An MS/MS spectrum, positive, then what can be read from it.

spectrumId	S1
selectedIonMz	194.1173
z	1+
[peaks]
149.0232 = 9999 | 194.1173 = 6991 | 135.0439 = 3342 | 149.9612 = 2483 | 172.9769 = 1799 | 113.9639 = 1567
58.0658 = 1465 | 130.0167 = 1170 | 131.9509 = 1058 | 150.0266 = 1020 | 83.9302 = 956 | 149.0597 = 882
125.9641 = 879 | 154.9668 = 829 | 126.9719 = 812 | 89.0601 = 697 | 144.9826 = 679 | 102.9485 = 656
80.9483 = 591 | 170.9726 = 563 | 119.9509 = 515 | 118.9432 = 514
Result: Best ion formula, uncertain: C11H16NO2+. A better scan would help confirm this. Much of the strong signal is not assigned to this ion. Retention 3.2 min.

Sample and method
Species: Homo sapiens
Instrument: Q Exactive
Material: blood plasma
Data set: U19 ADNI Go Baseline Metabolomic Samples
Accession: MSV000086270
